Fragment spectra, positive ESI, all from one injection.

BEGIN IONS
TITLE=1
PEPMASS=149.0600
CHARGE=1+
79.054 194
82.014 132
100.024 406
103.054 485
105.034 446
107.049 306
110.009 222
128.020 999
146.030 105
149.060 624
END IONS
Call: C9H9O2+; most likely C9H8O2 as [M+H]+. No structure assigned. Observed at 32 s.

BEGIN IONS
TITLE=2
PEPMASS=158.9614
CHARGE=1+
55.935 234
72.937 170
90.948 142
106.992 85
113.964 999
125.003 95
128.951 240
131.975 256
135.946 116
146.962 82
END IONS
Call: Reads as inorganic or metal-containing ion. Observed at 32 s.

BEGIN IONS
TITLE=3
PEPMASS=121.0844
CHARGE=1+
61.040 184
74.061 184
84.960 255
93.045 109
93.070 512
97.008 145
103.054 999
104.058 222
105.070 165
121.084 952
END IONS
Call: The ion is C8H10N+. What was isolated is the M+1 isotope of that ion. Observed at 34 s.

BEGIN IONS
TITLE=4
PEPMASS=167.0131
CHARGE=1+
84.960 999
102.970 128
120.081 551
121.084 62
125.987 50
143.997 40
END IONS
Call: Probably not a sample metabolite as such: calcium adduct ion, CaC5H7N2O2+. Observed at 36 s.

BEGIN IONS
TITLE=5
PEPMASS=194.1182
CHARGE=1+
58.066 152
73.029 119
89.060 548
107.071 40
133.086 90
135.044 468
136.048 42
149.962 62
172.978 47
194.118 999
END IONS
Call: Ion formula probably C11H16NO2+. Observed at 37 s.
Assigned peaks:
  194.118 = C11H16NO2+ (precursor)
  135.044 = C8H7O2+ loss of C3H9N
  73.029 = C3H5O2+
  58.066 = C3H8N+
Ranked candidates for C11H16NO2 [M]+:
  (3-carboxyphenyl)methyl-trimethylazanium, C[N+](C)(C)Cc1cccc(C(=O)O)c1: 0.40
  (4-carboxyphenyl)methyl-trimethylazanium, C[N+](C)(C)Cc1ccc(C(=O)O)cc1: 0.05
  other: 0.55

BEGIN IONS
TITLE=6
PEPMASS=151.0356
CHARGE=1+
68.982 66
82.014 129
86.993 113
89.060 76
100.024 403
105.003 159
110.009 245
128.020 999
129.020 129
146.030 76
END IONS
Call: Probably not a sample metabolite as such: magnesium adduct ion, MgC5H7N2O2+. Observed at 42 s.

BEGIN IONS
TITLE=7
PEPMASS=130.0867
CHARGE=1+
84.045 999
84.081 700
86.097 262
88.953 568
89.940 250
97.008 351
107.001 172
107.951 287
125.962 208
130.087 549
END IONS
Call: C6H12NO2+; most likely C6H11NO2 as [M+H]+. No structure assigned. Observed at 43 s.

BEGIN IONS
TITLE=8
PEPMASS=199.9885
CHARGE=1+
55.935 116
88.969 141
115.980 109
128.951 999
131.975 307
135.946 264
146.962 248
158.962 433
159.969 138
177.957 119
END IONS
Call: Reads as inorganic or metal-containing ion. Observed at 46 s.

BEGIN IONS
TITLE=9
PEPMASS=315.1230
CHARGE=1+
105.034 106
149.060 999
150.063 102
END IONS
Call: Ion formula probably C18H19O5+. Another ion of the same compound would help confirm this. Observed at 50 s.
Assigned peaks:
  149.060 = C9H9O2+
  105.034 = C7H5O+

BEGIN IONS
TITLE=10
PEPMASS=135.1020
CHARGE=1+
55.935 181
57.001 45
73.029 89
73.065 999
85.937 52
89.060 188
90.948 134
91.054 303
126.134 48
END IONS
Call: [M+H]+ of C6H14O3, probably 2-(2-Ethoxyethoxy)ethanol, CCOCCOCCO. Class: Organooxygen compounds. Observed at 50 s.
Assigned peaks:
  89.060 = C4H9O2+ loss of C2H6O
  73.065 = C4H9O+ (piece *CCOCC)
  73.029 = C3H5O2+ loss of C3H10O
Ranked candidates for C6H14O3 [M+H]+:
  2-(2-Ethoxyethoxy)ethanol, CCOCCOCCO: 0.81
  other: 0.19

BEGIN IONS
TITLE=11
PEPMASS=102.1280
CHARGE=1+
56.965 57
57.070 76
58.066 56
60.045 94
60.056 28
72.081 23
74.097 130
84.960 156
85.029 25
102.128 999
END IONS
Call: C6H16N+; most likely C6H15N as [M+H]+. No structure assigned. Observed at 51 s.

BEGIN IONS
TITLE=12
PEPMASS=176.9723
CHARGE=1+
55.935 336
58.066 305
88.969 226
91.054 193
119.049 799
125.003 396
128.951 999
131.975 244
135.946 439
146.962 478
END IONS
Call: Probably not a sample metabolite as such: iron adduct ion, FeC3H7NO4+. Observed at 55 s.

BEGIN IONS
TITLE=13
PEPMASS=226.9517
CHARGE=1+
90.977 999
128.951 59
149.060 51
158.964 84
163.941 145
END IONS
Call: Reads as inorganic or metal-containing ion. Observed at 56 s.

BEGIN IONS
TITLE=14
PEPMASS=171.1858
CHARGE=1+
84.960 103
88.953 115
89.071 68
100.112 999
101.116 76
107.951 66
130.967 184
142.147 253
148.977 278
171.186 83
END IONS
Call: C10H23N2+; most likely C10H22N2 as [M+H]+. No structure assigned. Observed at 57 s.
Assigned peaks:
  171.186 = C10H23N2+ (precursor)
  100.112 = C6H14N+ loss of C4H9N

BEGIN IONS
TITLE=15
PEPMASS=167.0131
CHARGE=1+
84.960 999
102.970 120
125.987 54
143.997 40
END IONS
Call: Reads as inorganic or metal-containing ion. Observed at 57 s.

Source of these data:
Source: Homo sapiens
MS platform: Q Exactive
Study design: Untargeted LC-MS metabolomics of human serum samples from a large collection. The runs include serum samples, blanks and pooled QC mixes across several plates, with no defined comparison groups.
Material: serum
Title: U19 T1000 Serum Untargeted Metabolomics
Keywords: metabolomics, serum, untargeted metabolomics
